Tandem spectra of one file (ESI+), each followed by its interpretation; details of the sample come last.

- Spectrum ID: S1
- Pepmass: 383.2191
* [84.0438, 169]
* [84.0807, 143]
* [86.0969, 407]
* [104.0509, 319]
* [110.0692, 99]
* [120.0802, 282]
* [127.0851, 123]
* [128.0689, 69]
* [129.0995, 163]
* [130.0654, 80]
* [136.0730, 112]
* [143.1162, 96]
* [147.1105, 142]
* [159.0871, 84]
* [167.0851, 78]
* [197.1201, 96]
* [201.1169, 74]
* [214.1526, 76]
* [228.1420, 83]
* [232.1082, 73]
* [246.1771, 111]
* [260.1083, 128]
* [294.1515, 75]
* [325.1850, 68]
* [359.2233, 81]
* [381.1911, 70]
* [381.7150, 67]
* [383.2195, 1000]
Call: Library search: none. No confident formula. Fragments with one fitting formula: 147.1105 C6H15N2O2+, 120.0802 C8H10N+, 86.0969 C5H12N+, 84.0807 C5H10N+. Eluted at 2.8 min.

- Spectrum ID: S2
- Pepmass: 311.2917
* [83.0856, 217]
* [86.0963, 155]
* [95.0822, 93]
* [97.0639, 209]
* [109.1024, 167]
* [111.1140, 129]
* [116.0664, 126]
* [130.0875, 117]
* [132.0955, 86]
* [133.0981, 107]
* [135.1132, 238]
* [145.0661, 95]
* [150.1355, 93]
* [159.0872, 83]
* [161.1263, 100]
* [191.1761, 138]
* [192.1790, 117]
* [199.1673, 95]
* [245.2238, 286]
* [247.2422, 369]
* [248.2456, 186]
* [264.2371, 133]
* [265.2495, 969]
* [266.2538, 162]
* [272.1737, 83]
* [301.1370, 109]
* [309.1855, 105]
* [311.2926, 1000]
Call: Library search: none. No confident formula. Neutral losses: C2H6O to 265.2495. Fragments with one fitting formula: 86.0963 C5H12N+, 83.0856 C6H11+. Eluted at 3.0 min.

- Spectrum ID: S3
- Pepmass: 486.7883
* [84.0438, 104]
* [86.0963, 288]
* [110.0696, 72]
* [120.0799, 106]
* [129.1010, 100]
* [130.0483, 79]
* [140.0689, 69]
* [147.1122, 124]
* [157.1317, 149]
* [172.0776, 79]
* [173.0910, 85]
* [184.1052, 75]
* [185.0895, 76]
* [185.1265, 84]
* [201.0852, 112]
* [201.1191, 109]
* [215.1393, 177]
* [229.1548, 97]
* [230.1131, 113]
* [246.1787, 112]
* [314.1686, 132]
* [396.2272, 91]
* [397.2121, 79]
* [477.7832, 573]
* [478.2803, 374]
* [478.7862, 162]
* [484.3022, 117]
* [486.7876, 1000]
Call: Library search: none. No confident formula. Fragments with one fitting formula: 120.0799 C8H10N+, 86.0963 C5H12N+, 84.0438 C4H6NO+. Eluted at 2.9 min.

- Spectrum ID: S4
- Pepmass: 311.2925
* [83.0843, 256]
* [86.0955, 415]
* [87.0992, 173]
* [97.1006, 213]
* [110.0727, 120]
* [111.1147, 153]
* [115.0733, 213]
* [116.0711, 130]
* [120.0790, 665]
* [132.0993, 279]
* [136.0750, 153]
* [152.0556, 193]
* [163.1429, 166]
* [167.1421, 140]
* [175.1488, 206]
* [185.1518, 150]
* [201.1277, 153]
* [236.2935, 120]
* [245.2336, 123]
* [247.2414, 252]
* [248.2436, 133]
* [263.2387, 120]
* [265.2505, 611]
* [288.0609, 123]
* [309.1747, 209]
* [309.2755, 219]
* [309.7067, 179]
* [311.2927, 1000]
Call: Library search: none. No confident formula. Neutral losses: C2H6O to 265.2505. Fragments with one fitting formula: 111.1147 C8H15+, 97.1006 C7H13+, 86.0955 C5H12N+, 83.0843 C6H11+. Eluted at 2.8 min.

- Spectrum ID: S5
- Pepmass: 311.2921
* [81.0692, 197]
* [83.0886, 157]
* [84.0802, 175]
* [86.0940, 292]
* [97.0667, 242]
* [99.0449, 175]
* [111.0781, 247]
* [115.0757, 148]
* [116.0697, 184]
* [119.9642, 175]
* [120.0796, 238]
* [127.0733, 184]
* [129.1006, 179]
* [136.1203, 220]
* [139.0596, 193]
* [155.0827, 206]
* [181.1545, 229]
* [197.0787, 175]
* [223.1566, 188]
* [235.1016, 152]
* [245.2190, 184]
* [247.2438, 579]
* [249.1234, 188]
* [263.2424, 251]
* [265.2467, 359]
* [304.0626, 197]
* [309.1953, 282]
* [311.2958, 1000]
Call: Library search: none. No confident formula. Fragments with one fitting formula: 115.0757 C6H11O2+, 99.0449 C5H7O2+, 86.0940 C5H12N+, 84.0802 C5H10N+. Eluted at 2.9 min.

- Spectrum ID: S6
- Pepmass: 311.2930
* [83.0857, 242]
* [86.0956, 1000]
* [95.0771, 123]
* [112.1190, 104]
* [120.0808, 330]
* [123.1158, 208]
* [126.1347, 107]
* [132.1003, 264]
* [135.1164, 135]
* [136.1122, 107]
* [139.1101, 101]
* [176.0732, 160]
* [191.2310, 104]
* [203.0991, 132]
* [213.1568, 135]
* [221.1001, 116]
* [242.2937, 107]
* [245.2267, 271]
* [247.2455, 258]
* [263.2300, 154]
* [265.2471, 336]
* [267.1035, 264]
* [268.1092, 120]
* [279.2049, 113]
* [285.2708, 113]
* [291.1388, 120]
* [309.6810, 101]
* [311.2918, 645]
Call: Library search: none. No confident formula. Fragments with one fitting formula: 86.0956 C5H12N+, 83.0857 C6H11+. Eluted at 2.8 min.

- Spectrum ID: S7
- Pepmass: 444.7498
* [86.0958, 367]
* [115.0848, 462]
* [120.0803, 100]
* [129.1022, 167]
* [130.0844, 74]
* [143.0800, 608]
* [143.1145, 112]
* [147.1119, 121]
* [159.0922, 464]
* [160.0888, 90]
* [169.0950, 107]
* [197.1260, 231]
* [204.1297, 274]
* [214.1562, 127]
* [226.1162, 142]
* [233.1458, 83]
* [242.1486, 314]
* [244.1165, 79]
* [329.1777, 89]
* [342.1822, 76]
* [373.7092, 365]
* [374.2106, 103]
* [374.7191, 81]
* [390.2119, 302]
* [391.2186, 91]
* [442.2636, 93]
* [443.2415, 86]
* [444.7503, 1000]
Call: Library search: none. No confident formula. Fragments with one fitting formula: 120.0803 C8H10N+, 115.0848 C5H11N2O+, 86.0958 C5H12N+. Eluted at 2.7 min.

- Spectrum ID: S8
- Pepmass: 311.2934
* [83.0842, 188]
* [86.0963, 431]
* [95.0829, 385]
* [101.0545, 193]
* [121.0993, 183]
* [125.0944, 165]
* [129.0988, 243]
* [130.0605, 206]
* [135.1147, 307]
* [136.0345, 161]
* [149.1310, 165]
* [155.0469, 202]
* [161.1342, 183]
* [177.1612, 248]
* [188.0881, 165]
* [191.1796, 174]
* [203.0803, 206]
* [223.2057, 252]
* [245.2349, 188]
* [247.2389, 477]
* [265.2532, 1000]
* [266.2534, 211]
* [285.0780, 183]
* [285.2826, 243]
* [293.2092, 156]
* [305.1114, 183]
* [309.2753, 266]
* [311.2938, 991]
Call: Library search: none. No confident formula. Fragments with one fitting formula: 86.0963 C5H12N+, 83.0842 C6H11+. Eluted at 2.9 min.

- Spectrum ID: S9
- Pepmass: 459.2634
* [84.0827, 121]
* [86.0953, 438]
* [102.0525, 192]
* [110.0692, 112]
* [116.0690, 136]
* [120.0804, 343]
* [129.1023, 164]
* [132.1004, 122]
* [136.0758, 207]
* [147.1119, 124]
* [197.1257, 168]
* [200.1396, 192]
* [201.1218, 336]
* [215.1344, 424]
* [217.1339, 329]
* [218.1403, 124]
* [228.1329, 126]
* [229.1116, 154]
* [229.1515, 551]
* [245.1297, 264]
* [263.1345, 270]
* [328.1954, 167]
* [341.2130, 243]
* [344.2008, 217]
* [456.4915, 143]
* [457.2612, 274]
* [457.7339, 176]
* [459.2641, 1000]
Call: C21H39N4O5S+; most likely C21H38N4O5S as [M+H]+. No structure assigned. This scan alone may not settle the call. Eluted at 2.9 min.
Peak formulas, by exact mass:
  m/z 86.0953 C5H12N+
  m/z 110.0692 C5H8N3+
  m/z 116.0690 C5H10NO2+
  m/z 120.0804 C8H10N+
  m/z 129.1023 C6H13N2O+
  m/z 132.1004 C6H14NO2+
  m/z 136.0758 C8H10NO+
  m/z 147.1119 C6H15N2O2+
  m/z 197.1257 C10H17N2O2+
  m/z 201.1218 C9H17N2O3+
  m/z 217.1339 C10H21N2OS+
  m/z 228.1329 C10H18N3O3+
  m/z 229.1515 C11H21N2O3+
  m/z 459.2641 C21H39N4O5S+ (precursor)

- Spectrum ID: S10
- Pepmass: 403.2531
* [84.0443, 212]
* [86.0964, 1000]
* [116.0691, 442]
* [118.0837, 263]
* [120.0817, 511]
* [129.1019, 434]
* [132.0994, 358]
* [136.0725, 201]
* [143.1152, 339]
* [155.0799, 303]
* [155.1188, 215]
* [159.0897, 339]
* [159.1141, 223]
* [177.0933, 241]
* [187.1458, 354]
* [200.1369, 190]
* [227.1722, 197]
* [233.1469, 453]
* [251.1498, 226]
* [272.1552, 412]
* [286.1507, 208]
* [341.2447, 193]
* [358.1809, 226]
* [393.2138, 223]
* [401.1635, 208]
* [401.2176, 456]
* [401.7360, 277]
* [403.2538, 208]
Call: C18H35N4O6+; most likely C18H34N4O6 as [M+H]+. No structure assigned. This scan alone may not settle the call. Eluted at 2.8 min.
Peak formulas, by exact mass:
  m/z 84.0443 C4H6NO+
  m/z 86.0964 C5H12N+
  m/z 116.0691 C5H10NO2+
  m/z 129.1019 C6H13N2O+
  m/z 143.1152 C7H15N2O+
  m/z 155.0799 C7H11N2O2+
  m/z 159.0897 C10H11N2+
  m/z 159.1141 C12H15+
  m/z 187.1458 C14H19+
  m/z 200.1369 C9H18N3O2+
  m/z 227.1722 C12H23N2O2+
  m/z 233.1469 C10H21N2O4+
  m/z 272.1552 C12H22N3O4+
  m/z 286.1507 C16H20N3O2+
  m/z 403.2538 C18H35N4O6+ (precursor)

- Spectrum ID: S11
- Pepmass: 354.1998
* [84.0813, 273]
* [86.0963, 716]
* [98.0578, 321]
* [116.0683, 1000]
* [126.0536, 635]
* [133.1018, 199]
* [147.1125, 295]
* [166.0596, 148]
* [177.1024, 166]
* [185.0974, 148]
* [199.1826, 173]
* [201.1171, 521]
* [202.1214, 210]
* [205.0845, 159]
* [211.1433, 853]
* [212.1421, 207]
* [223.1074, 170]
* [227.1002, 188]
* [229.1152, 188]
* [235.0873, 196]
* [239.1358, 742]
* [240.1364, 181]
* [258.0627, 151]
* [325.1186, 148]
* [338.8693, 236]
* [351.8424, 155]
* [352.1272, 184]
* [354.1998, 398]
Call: C17H28N3O5+; most likely C17H27N3O5 as [M+H]+. No structure assigned. This scan alone may not settle the call. Eluted at 2.9 min.
Peak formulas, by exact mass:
  m/z 84.0813 C5H10N+
  m/z 86.0963 C5H12N+
  m/z 98.0578 C5H8NO+
  m/z 116.0683 C5H10NO2+
  m/z 126.0536 C6H8NO2+
  m/z 147.1125 C6H15N2O2+
  m/z 166.0596 C7H8N3O2+
  m/z 177.1024 C10H13N2O+
  m/z 205.0845 C12H13O3+
  m/z 211.1433 C11H19N2O2+
  m/z 212.1421 C15H18N+
  m/z 227.1002 C10H15N2O4+
  m/z 229.1152 C10H17N2O4+
  m/z 239.1358 C12H19N2O3+
  m/z 354.1998 C17H28N3O5+ (precursor)

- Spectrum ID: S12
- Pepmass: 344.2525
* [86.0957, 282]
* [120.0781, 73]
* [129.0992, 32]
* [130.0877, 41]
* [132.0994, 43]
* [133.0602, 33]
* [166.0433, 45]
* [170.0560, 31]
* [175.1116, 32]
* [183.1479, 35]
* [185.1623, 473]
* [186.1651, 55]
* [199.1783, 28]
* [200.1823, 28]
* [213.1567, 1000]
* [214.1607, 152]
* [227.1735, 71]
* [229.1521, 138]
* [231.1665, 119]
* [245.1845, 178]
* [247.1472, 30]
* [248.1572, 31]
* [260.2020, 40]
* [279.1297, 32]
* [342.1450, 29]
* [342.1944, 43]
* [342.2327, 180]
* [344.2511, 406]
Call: Tentatively Ile-Val-Leu, CCC(C)C(N)C(=O)NC(C(=O)NC(CC(C)C)C(=O)O)C(C)C or a related isomer (C17H33N3O4, [M+H]+). Likely class: Polypeptides. Eluted at 2.8 min.
Peak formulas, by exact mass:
  m/z 86.0957 C5H12N+
  m/z 120.0781 C8H10N+
  m/z 132.0994 C6H14NO2+
  m/z 185.1623 C10H21N2O+
  m/z 213.1567 C11H21N2O2+
  m/z 227.1735 C12H23N2O2+
  m/z 229.1521 C11H21N2O3+
  m/z 231.1665 C11H23N2O3+
  m/z 245.1845 C12H25N2O3+ (loss of C5H9NO)
  m/z 344.2511 C17H34N3O4+ (precursor)

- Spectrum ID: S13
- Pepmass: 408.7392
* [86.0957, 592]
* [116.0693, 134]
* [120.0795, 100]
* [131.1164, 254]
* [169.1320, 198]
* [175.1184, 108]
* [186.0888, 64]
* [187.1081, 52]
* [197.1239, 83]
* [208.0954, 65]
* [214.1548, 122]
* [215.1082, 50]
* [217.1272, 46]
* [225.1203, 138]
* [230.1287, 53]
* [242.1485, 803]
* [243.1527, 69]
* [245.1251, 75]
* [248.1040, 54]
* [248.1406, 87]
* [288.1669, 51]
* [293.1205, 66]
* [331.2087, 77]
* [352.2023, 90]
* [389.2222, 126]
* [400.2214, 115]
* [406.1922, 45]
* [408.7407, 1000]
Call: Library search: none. No confident formula. Fragments with one fitting formula: 116.0693 C5H10NO2+, 86.0957 C5H12N+. Eluted at 2.8 min.

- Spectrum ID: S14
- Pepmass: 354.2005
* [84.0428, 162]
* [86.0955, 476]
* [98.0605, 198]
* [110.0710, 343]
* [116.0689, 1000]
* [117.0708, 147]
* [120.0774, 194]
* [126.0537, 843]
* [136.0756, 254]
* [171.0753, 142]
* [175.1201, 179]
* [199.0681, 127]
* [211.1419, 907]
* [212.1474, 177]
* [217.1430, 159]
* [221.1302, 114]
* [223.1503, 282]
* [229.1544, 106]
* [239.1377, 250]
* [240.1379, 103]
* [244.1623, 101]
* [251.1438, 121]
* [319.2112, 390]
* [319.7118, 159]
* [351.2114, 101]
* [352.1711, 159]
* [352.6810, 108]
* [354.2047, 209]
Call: Ion formula probably C17H28N3O5+. Eluted at 2.8 min.
Peak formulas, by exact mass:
  m/z 84.0428 C4H6NO+
  m/z 86.0955 C5H12N+
  m/z 98.0605 C5H8NO+
  m/z 110.0710 C5H8N3+
  m/z 116.0689 C5H10NO2+
  m/z 126.0537 C6H8NO2+
  m/z 136.0756 C8H10NO+
  m/z 171.0753 C7H11N2O3+
  m/z 175.1201 C11H15N2+
  m/z 199.0681 C8H11N2O4+
  m/z 211.1419 C11H19N2O2+
  m/z 217.1430 C11H21O4+
  m/z 239.1377 C12H19N2O3+
  m/z 240.1379 C16H18NO+
  m/z 244.1623 C11H22N3O3+

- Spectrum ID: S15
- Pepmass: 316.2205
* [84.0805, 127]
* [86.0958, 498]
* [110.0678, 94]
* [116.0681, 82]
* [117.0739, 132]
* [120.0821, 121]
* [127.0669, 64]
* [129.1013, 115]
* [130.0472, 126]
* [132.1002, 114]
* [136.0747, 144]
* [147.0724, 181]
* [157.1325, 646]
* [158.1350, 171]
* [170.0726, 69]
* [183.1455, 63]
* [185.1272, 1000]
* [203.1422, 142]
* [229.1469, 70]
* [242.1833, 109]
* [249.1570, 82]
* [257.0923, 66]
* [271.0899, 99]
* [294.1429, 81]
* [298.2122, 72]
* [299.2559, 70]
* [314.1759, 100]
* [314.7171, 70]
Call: Ion formula probably C15H30N3O4+. This scan alone may not settle the call. Eluted at 2.7 min.
Peak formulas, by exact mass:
  m/z 84.0805 C5H10N+
  m/z 86.0958 C5H12N+
  m/z 116.0681 C5H10NO2+
  m/z 129.1013 C6H13N2O+
  m/z 130.0472 C5H8NO3+
  m/z 132.1002 C6H14NO2+
  m/z 136.0747 C8H10NO+
  m/z 157.1325 C8H17N2O+
  m/z 185.1272 C9H17N2O2+
  m/z 203.1422 C14H19O+
  m/z 242.1833 C12H24N3O2+ (loss of C3H6O2)
  m/z 249.1570 C14H21N2O2+ (loss of CH9NO2)
  m/z 298.2122 C15H28N3O3+ (loss of H2O)
Candidates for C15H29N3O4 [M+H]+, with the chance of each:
  10% Leu-Ala-Leu, CC(C)CC(N)C(=O)NC(C)C(=O)NC(CC(C)C)C(=O)O
  5% Ala-Ile-Ile, CCC(C)C(NC(=O)C(NC(=O)C(C)N)C(C)CC)C(=O)O
  3% Ala-Leu-Leu, CC(C)CC(NC(=O)C(CC(C)C)NC(=O)C(C)N)C(=O)O
  3% Ala-Ile-Leu, CCC(C)C(NC(=O)C(C)N)C(=O)NC(CC(C)C)C(=O)O
  3% Ala-Leu-Ile, CCC(C)C(NC(=O)C(CC(C)C)NC(=O)C(C)N)C(=O)O
  76% none of these

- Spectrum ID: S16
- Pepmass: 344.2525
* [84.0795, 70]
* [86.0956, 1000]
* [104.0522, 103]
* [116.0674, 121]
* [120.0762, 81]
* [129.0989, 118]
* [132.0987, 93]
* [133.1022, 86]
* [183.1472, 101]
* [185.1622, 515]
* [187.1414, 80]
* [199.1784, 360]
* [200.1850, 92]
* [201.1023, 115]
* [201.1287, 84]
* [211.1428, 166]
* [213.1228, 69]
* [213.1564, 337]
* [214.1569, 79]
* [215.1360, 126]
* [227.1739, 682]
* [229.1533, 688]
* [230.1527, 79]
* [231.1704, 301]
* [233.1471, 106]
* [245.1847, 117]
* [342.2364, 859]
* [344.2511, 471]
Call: Tentatively Leu-Ile-Val, CCC(C)C(NC(=O)C(N)CC(C)C)C(=O)NC(C(=O)O)C(C)C or a related isomer (C17H33N3O4, [M+H]+). Eluted at 2.7 min.
Peak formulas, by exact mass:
  m/z 84.0795 C5H10N+
  m/z 86.0956 C5H12N+
  m/z 120.0762 C3H10N3O2+
  m/z 183.1472 C10H19N2O+
  m/z 185.1622 C10H21N2O+
  m/z 187.1414 C9H19N2O2+
  m/z 199.1784 C11H23N2O+
  m/z 211.1428 C11H19N2O2+
  m/z 213.1228 C10H17N2O3+
  m/z 213.1564 C11H21N2O2+
  m/z 215.1360 C10H19N2O3+
  m/z 227.1739 C12H23N2O2+
  m/z 229.1533 C11H21N2O3+
  m/z 230.1527 C15H20NO+
  m/z 233.1471 C10H21N2O4+
  m/z 245.1847 C12H25N2O3+ (loss of C5H9NO)
  m/z 344.2511 C17H34N3O4+ (precursor)

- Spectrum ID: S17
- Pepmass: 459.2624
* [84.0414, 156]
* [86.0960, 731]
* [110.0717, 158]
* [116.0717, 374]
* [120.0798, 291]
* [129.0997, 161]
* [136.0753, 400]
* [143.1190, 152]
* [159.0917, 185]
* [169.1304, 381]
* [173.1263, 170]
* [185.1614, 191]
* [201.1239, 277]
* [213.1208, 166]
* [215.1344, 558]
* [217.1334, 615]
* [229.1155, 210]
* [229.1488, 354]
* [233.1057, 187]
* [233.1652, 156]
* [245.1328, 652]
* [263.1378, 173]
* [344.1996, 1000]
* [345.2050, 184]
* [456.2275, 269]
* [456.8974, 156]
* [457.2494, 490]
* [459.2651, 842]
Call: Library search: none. No confident formula. Fragments with one fitting formula: 86.0960 C5H12N+. Eluted at 2.8 min.

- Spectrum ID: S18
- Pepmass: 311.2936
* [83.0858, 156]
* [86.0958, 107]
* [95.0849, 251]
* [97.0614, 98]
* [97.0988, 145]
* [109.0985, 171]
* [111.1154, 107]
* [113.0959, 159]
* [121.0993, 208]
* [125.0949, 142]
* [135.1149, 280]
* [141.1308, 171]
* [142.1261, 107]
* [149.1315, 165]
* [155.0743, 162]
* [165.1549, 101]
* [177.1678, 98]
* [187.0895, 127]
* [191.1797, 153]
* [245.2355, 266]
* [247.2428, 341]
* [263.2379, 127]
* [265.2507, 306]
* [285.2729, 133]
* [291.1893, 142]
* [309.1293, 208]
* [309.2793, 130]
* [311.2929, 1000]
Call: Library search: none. No confident formula. Neutral losses: C2H6O to 265.2507. Fragments with one fitting formula: 111.1154 C8H15+, 97.0988 C7H13+, 95.0849 C7H11+, 86.0958 C5H12N+, 83.0858 C6H11+. Eluted at 3.0 min.

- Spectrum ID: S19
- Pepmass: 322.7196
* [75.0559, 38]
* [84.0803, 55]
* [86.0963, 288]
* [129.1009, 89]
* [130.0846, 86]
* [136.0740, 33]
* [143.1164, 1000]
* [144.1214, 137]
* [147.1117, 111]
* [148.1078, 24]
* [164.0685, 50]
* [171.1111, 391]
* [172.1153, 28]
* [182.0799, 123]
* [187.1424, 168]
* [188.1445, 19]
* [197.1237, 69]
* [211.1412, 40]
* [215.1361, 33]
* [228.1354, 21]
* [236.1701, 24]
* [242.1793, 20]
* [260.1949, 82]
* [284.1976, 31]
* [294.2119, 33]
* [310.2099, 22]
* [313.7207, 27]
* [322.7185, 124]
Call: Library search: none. No confident formula. Fragments with one fitting formula: 86.0963 C5H12N+, 84.0803 C5H10N+. Eluted at 2.8 min.

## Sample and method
Species: Mus musculus
Instrument: maXis
Preparation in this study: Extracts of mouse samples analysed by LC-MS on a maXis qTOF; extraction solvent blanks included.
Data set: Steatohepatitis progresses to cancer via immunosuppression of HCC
Tags: HCC, NAFLD, NASH
